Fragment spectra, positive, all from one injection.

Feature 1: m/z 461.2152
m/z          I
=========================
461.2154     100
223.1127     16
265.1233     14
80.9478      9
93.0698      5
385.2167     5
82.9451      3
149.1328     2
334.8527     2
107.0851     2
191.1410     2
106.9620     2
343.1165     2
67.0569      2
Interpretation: Small ions: 149.1328 C11H17+, 107.0851 C8H11+, 93.0698 C7H9+. Formula: undetermined. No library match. Retention 5.3 min.

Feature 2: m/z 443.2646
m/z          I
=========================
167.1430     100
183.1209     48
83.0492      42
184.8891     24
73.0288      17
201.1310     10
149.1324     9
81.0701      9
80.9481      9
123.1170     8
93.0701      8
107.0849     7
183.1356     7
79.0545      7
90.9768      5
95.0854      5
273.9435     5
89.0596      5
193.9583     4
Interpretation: Small ions: 149.1324 C11H17+, 123.1170 C9H15+, 107.0849 C8H11+, 95.0854 C7H11+, 93.0701 C7H9+, 83.0492 C5H7O+, 81.0701 C6H9+, 79.0545 C6H7+, 73.0288 C3H5O2+. Formula: undetermined. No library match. Retention 5.3 min.

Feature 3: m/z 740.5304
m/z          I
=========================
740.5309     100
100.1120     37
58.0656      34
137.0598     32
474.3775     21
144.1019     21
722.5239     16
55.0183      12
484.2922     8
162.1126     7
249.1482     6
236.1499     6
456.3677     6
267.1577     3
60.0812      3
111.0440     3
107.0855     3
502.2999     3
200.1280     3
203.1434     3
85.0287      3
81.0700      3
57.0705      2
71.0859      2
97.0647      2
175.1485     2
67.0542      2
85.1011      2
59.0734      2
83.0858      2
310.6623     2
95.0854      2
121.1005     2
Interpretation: Formula candidates: C41H74NO10+ 0.71. Under C41H74NO10+: main product ions: 722.5239 C41H72NO9+, 502.2999 C25H44NO9+, 484.2922 C25H42NO8+, 474.3775 C26H52NO6+, 456.3677 C26H50NO5+, 267.1577 C15H23O4+, 249.1482 C15H21O3+, 236.1499 C10H22NO5+, 203.1434 C14H19O+, 200.1280 C10H18NO3+, 175.1485 C13H19+, 162.1126 C7H16NO3+, 144.1019 C7H14NO2+, 137.0598 C8H9O2+, 121.1005 C9H13+, 111.0440 C6H7O2+, 107.0855 C8H11+, 100.1120 C6H14N+, 97.0647 C6H9O+, 95.0854 C7H11+, 85.1011 C6H13+, 85.0287 C4H5O2+, 83.0858 C6H11+, 81.0700 C6H9+, 71.0859 C5H11+, 67.0542 C5H7+, 60.0812 C3H10N+, 58.0656 C3H8N+, 57.0705 C4H9+, 55.0183 C3H3O+. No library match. Retention 5.4 min.

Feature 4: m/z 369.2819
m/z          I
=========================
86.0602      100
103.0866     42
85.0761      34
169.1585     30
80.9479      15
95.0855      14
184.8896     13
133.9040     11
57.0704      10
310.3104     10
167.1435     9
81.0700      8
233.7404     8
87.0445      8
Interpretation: Small ions: 167.1435 C11H19O+, 103.0866 C4H11N2O+, 95.0855 C7H11+, 87.0445 C4H7O2+, 86.0602 C4H8NO+, 85.0761 C4H9N2+, 81.0700 C6H9+, 57.0704 C4H9+. Formula: undetermined. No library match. Retention 5.4 min.

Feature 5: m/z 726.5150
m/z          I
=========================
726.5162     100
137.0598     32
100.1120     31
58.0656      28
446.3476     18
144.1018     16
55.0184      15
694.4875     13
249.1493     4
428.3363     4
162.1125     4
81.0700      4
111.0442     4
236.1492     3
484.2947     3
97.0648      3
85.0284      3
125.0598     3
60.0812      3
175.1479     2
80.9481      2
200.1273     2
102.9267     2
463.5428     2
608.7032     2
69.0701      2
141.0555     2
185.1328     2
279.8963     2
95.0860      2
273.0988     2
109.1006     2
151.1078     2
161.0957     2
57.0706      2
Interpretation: Mass differences fit CH4O to 694.4875. Formula candidates: C40H72NO10+ 0.73. Under C40H72NO10+: fragment formulas: 694.4875 C39H68NO9+, 446.3476 C24H48NO6+, 428.3363 C24H46NO5+, 249.1493 C15H21O3+, 236.1492 C10H22NO5+, 200.1273 C10H18NO3+, 185.1328 C14H17+, 175.1479 C13H19+, 162.1125 C7H16NO3+, 161.0957 C11H13O+, 144.1018 C7H14NO2+, 141.0555 C7H9O3+, 137.0598 C8H9O2+, 125.0598 C7H9O2+, 111.0442 C6H7O2+, 109.1006 C8H13+, 100.1120 C6H14N+, 97.0648 C6H9O+, 95.0860 C7H11+, 85.0284 C4H5O2+, 81.0700 C6H9+, 69.0701 C5H9+, 60.0812 C3H10N+, 58.0656 C3H8N+, 57.0706 C4H9+, 55.0184 C3H3O+. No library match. Retention 5.4 min.

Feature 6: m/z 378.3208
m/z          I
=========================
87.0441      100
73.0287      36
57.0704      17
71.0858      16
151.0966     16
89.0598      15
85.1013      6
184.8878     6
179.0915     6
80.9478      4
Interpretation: [M+NH4]+ of C20H40O5; a weak lead is 2-[2-(2-dodecoxyethoxy)ethoxy]ethyl acetate, CCCCCCCCCCCCOCCOCCOCCOC(C)=O or something close to it. Retention 5.5 min.
Candidates for C20H40O5 [M+NH4]+, with the chance of each: 2-[2-(2-dodecoxyethoxy)ethoxy]ethyl acetate, CCCCCCCCCCCCOCCOCCOCCOC(C)=O (56%) | not listed (44%)
Annotated peaks: 57.0704 = C4H9+ | 71.0858 = C5H11+ | 73.0287 = C3H5O2+ | 85.1013 = C6H13+ | 87.0441 = C4H7O2+ | 151.0966 = C6H15O4+ | 179.0915 = C7H15O5+

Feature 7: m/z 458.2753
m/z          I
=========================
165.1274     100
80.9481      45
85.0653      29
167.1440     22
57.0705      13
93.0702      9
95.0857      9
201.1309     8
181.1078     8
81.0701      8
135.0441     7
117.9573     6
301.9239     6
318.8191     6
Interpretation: Small ions: 167.1440 C11H19O+, 95.0857 C7H11+, 93.0702 C7H9+, 85.0653 C5H9O+, 81.0701 C6H9+, 57.0705 C4H9+. Formula: undetermined. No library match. Retention 5.5 min.

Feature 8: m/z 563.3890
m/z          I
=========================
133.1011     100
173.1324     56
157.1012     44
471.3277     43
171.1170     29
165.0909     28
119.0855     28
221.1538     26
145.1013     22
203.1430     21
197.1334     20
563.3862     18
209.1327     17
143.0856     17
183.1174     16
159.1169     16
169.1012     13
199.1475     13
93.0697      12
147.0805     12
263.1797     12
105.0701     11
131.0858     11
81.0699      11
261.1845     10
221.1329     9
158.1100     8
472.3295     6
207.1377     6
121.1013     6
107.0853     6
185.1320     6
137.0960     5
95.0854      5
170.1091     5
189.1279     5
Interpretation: Likely formula C40H50O2 ([M+H]+, ion C40H51O2+). Class: Prenol lipids. Retention 5.5 min.
Annotated peaks: 81.0699 = C6H9+ | 93.0697 = C7H9+ | 95.0854 = C7H11+ | 105.0701 = C8H9+ | 107.0853 = C8H11+ | 119.0855 = C9H11+ | 121.1013 = C9H13+ | 131.0858 = C10H11+ | 133.1011 = C10H13+ | 137.0960 = C9H13O+ | 143.0856 = C11H11+ | 145.1013 = C11H13+ | 147.0805 = C10H11O+ | 157.1012 = C12H13+ | 159.1169 = C12H15+ | 165.0909 = C10H13O2+ | 169.1012 = C13H13+ | 171.1170 = C13H15+ | 173.1324 = C13H17+ | 183.1174 = C14H15+ | 185.1320 = C14H17+ | 189.1279 = C13H17O+ | 197.1334 = C15H17+ | 199.1475 = C15H19+ | 203.1430 = C14H19O+ | 207.1377 = C13H19O2+ | 209.1327 = C16H17+ | 221.1329 = C17H17+ | 221.1538 = C14H21O2+ | 261.1845 = C17H25O2+ | 263.1797 = C20H23+ | 471.3277 = C33H43O2+ | 563.3862 = C40H51O2+ precursor

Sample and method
Source given for the study: environmental samples
Acquired on: Q Exactive
Preparation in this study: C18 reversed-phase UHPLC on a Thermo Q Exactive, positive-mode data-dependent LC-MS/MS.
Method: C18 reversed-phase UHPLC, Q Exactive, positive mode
Title: EMP 500 Metabolomics
